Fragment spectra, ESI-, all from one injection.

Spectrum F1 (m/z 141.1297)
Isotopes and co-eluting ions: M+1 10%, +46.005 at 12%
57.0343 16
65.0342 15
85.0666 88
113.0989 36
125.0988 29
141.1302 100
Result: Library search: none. No confident formula. Precursor loses C2H4 to 113.0989, C4H8 to 85.0666. Retention 1.1 min. Energy setting: 53.

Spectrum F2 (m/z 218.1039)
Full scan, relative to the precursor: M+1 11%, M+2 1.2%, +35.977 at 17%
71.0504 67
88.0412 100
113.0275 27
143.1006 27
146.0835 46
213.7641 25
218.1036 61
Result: Likely pantothenic acid, CC(C)(CO)C(O)C(=O)NCCC(=O)O (C9H17NO5, [M-H]-). Confidence 0.73. Retention 1.2 min. Energy setting: 53.
Peaks:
  71.0504: C4H7O- from *C(C)(C)CO
  88.0412: C3H6NO2-
  146.0835: C6H12NO3- from *NC(=O)C(O)C(C)(C)CO
  218.1036: precursor
Possible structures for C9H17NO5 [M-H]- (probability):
  pantothenic acid, CC(C)(CO)C(O)C(=O)NCCC(=O)O 0.73
  CC(C)(CO)C(O)C(=O)OCCC(N)=O 0.06
  none of these 0.21

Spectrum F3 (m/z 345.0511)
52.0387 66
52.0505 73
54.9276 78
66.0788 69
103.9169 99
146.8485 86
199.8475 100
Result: Likely inorganic or metal-containing ion. Confidence 0.65. The spectrum may be mixed. Retention 1.2 min. Energy setting: 53.

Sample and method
Organism: Rattus norvegicus
Mass spectrometer: Thermo Q Exactive Orbitrap
Preparation in this study: Serum (100 µL) extracted with cold methanol/acetone/acetonitrile (1:1:1), dried, reconstituted in methanol/acetonitrile; ZIC-HILIC LC-HRMS on Q Exactive Orbitrap, data-dependent MS2, Compound Discoverer.
Treatment: fluoxetine
Time: 3 weeks treatment
Material: serum
Health: control (group housed)
Dose: 15 mg/kg/day
Title: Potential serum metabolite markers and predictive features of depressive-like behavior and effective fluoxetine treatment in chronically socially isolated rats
